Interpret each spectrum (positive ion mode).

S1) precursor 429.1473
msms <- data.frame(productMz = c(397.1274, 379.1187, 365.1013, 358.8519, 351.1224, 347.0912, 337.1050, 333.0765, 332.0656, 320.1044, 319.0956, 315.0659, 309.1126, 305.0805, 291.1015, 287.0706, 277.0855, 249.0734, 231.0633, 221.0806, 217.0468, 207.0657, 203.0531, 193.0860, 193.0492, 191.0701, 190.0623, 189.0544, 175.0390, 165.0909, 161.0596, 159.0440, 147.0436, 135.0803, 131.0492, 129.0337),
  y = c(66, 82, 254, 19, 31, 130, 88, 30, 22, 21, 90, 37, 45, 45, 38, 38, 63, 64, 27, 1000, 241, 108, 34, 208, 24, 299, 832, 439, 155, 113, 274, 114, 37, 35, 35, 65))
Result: Ranked ion formulas (unconfirmed): C22H25N2O5S+ (score 0.63, explains 75%). The first would be C22H24N2O5S as [M+H]+. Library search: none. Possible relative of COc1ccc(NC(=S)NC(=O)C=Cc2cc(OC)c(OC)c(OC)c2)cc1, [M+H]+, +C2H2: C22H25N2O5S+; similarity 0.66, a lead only. Observed at 4.7 min.

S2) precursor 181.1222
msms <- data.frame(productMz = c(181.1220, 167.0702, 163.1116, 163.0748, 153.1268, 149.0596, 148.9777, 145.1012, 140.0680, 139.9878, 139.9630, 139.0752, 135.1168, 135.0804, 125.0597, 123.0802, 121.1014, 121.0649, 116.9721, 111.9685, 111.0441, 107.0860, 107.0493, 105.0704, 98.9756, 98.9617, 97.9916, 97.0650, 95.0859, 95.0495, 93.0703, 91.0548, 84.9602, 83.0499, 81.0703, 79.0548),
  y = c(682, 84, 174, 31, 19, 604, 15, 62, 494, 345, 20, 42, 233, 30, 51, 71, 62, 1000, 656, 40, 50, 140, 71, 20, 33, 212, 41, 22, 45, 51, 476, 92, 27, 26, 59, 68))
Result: Precursor loses H2O to 163.1116, CH2O2 to 135.1168. The ion is C11H17O2+. Observed at 4.7 min.

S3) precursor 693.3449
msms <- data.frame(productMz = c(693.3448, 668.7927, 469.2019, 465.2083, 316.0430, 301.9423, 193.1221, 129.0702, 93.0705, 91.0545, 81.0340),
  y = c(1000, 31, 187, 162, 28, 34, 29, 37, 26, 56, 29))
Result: Ion formula probably C34H54NaO13+. Observed at 4.7 min.

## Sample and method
Sample origin: Stachytarpheta cayennensis
Acquired on: Q Exactive
Sample metadata: latitude and longitude as deposited: 21.62 N, 158.01 W; method: C18 reverse phase, positive mode, Q Exactive; material: plant; extract: methanol-water (4:1)
Study: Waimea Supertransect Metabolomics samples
